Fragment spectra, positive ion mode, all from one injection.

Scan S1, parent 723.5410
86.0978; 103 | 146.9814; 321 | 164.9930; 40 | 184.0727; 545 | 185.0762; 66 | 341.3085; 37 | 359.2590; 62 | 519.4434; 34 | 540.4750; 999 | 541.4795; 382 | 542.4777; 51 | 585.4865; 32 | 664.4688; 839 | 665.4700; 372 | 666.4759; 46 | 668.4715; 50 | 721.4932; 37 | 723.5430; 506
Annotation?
Neutral losses: C3H9N to 664.4688. C39H77N2NaO6P+; most likely C39H77N2O6P as [M+Na]+. No structure assigned. A better scan would help confirm this. Observed at 9.3 min.

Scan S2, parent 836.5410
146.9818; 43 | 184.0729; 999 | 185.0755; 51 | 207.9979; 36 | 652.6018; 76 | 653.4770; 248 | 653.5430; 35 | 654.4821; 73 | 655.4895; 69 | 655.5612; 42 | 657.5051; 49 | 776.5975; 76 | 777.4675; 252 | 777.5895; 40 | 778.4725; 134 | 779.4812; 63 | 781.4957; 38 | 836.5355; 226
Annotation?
Neutral losses: C3H9N to 777.4675. C46H79NO10P+; most likely C46H78NO10P as [M+H]+. No structure assigned. A better scan would help confirm this. Observed at 8.9 min.

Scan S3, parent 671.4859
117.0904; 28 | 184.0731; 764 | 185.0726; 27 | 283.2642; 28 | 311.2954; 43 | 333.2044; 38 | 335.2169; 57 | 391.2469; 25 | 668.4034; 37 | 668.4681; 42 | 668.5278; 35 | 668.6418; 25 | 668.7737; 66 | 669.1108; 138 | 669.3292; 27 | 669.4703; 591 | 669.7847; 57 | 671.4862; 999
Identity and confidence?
Formula candidates: C41H67O7+ (56% of fragment height). Observed at 9.3 min.

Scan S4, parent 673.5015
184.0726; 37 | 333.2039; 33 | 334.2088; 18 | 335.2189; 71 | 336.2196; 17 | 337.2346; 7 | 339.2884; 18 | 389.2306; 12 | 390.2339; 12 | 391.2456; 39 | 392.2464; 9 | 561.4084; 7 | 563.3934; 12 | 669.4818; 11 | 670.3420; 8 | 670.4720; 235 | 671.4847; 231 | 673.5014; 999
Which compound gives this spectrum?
Ion formula probably C39H70NaO7+. A better scan would help confirm this. Observed at 9.7 min.

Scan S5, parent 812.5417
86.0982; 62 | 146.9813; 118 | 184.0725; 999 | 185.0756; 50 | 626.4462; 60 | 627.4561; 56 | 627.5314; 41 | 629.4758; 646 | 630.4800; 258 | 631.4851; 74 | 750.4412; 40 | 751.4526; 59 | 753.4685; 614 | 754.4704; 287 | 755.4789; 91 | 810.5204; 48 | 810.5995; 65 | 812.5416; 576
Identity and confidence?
Neutral losses: C3H9N to 753.4685. Assigned ions: 753.4685 C39H71NaO10P+, 146.9813 C2H5NaO4P+. Ion formula probably C42H80NNaO10P+. Observed at 8.3 min.

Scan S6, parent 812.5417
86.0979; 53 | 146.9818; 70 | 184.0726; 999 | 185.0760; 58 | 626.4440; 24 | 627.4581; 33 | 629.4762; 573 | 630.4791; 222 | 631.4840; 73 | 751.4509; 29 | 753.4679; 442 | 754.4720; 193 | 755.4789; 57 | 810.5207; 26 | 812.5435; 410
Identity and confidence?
Neutral losses: C3H9N to 753.4679. Fragments: 753.4679 C39H71NaO10P+, 146.9818 C2H5NaO4P+. Ion formula probably C42H80NNaO10P+. Class: Glycerophospholipids. Observed at 8.3 min.

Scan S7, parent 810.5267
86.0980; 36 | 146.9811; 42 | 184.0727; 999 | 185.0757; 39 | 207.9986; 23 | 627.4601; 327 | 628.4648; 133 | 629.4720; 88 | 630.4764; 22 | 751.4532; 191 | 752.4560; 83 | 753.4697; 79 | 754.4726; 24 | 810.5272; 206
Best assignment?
Neutral losses: C3H9N to 751.4532. Tentatively CCCCCC(=O)C=CC=CCCCCCCCC(=O)OCC(COP(=O)(O)OCC[N+](C)(C)C)OC(=O)CCCCCCCCc1oc(CCC)c(C)c1C or a related isomer (C44H76NO10P, [M+H]+). A better scan would help confirm this. Observed at 8.6 min.

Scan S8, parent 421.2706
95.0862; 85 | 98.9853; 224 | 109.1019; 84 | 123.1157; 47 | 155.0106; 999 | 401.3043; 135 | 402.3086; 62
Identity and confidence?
Assigned ions: 155.0106 C3H8O5P+, 109.1019 C8H13+, 95.0862 C7H11+. C21H42O6P+; most likely C21H41O6P as [M+H]+. No structure assigned. Observed at 8.1 min.

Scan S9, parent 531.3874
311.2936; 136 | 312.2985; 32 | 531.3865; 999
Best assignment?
Ion formula probably C27H56NaO8+. Class: Organooxygen compounds. This ion alone may not settle the call. Observed at 7.7 min.

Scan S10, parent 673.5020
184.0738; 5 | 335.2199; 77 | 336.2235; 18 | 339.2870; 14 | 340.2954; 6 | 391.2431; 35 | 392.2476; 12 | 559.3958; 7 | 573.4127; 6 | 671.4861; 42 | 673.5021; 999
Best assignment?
Ion formula probably C39H70NaO7+. Observed at 9.8 min.

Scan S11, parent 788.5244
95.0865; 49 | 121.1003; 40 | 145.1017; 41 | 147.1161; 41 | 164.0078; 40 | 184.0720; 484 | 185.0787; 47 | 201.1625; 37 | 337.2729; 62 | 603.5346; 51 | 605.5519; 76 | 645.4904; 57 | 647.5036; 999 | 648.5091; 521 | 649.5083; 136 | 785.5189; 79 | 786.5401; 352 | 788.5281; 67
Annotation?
Neutral losses: C2H8NO4P to 647.5036. Assigned ions: 645.4904 C43H65O4+, 337.2729 C21H37O3+. Ion formula probably C45H75NO8P+. Class: Glycerophospholipids. Observed at 9.7 min.

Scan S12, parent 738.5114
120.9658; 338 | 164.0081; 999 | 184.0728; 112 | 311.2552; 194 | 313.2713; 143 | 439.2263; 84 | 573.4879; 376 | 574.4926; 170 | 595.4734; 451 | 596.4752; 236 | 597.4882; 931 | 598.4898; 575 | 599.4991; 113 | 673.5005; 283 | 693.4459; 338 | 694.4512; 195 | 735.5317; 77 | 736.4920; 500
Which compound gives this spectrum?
Assigned ions: 693.4459 C39H66O8P+, 595.4734 C39H63O4+, 573.4879 C37H65O4+. Composition C41H73NO8P+; not identified further. Observed at 9.9 min.

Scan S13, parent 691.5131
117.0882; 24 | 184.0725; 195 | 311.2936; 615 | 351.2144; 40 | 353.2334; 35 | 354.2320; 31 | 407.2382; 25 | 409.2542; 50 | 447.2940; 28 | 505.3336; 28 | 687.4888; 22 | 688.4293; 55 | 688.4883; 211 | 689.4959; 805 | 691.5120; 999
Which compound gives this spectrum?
Ion formula probably C39H72NaO8+. A better scan would help confirm this. Observed at 9.0 min.

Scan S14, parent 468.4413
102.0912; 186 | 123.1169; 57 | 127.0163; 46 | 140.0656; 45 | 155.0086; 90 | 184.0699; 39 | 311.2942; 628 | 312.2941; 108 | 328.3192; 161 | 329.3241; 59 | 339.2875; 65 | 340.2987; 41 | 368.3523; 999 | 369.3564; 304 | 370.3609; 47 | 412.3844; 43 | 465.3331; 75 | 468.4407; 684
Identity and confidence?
Fragments: 368.3523 C23H46NO2+, 311.2942 C20H39O2+. Tentatively CCCCCCCCCCCCCCCCCC(=O)OCCN1C(C)(C)CC(O)CC1(C)C or a related isomer (C29H57NO3, [M+H]+). Class: Fatty Acyls. Observed at 7.9 min.
Candidates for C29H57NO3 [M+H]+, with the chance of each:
  CCCCCCCCCCCCCCCCCC(=O)OCCN1C(C)(C)CC(O)CC1(C)C 0.62
  something else 0.38

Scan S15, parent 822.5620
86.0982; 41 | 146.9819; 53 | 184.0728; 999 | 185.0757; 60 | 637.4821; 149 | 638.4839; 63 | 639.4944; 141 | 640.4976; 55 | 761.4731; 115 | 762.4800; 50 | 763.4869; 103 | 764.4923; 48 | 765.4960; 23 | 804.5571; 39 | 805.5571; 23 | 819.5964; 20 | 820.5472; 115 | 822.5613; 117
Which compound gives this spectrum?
Neutral losses: C3H9N to 763.4869. Peaks explained: 763.4869 C43H72O9P+, 639.4944 C34H72O8P+. Tentatively the lipid PC 38:6;O (C46H80NO9P, [M+H]+). Observed at 9.1 min.

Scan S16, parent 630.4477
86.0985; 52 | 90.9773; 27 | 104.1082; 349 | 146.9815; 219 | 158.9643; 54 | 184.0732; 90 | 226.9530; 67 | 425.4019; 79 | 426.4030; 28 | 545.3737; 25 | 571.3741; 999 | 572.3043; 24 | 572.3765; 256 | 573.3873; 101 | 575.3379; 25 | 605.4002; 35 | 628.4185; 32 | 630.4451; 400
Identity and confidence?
Neutral losses: C3H9N to 571.3741. Tentatively the lipid LPC 24:0 (C32H66NO7P, [M+Na]+). A better scan would help confirm this. Observed at 9.3 min.

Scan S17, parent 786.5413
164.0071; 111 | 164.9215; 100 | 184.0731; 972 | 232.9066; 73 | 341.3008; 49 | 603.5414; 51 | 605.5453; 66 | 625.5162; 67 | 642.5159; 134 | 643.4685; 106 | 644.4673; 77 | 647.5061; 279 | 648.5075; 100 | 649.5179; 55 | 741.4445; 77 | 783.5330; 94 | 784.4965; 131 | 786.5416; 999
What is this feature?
Ion formula probably C46H77NO7P+. This ion alone may not settle the call. Observed at 9.6 min.

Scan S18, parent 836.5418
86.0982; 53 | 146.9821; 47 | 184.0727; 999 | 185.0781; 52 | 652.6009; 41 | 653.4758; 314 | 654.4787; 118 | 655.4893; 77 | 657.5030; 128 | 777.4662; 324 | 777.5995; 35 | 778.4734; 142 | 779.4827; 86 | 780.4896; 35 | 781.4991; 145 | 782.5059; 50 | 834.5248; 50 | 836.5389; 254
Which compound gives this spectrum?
Neutral losses: C3H9N to 777.4662. Ion formula probably C44H80NNaO10P+. This ion alone may not settle the call. Observed at 9.0 min.

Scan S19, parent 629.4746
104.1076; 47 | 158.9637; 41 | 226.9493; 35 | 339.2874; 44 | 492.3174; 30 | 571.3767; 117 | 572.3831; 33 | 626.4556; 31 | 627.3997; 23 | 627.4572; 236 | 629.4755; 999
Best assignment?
Ion formula probably C37H66NaO6+. This ion alone may not settle the call. Observed at 9.8 min.

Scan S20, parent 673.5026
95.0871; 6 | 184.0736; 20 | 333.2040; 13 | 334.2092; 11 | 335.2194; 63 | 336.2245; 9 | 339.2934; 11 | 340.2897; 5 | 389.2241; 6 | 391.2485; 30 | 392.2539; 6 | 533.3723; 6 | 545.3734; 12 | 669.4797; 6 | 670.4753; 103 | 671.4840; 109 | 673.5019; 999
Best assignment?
Ion formula probably C39H70NaO7+. A better scan would help confirm this. Observed at 9.8 min.

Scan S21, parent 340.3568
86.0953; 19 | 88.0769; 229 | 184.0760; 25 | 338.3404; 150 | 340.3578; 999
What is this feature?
Composition C22H46NO+; not identified further. A better scan would help confirm this. Observed at 9.4 min.

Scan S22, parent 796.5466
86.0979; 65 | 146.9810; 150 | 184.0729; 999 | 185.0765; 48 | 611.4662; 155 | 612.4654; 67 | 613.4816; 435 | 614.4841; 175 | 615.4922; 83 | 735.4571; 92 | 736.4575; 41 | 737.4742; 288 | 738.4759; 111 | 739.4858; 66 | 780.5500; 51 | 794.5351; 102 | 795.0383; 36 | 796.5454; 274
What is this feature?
Neutral losses: C3H9N to 737.4742. Fragments: 737.4742 C39H71NaO9P+, 615.4922 C39H68O3P+, 146.9810 C2H5NaO4P+. Ion formula probably C42H80NNaO9P+. Observed at 8.9 min.

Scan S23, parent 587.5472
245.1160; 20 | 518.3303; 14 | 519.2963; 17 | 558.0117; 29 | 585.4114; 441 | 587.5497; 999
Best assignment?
Likely inorganic or metal-containing ion. A better scan would help confirm this. Observed at 9.7 min.

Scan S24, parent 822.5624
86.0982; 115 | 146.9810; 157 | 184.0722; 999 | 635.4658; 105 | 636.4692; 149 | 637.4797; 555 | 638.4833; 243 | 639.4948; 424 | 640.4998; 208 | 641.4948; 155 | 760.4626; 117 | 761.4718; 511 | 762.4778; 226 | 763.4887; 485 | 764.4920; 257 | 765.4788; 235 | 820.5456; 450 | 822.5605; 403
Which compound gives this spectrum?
Neutral losses: C3H9N to 763.4887. Fragments: 763.4887 C43H72O9P+, 639.4948 C34H72O8P+. Tentatively the lipid PC 38:6;O (C46H80NO9P, [M+H]+). Observed at 8.9 min.

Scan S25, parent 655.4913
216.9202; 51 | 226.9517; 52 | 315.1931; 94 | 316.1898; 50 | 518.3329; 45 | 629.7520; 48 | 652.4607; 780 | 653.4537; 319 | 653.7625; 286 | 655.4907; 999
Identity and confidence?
Ion formula probably C39H68NaO6+. A better scan would help confirm this. Some main peaks are unassigned, so the spectrum may be mixed. Observed at 9.8 min.

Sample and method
Species: Mus musculus
Instrument: impact
Preparation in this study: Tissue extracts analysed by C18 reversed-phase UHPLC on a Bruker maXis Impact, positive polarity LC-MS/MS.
Method: C18 RP-UHPLC positive maXis Impact
Material: cervix
Treatment: Candida colonization
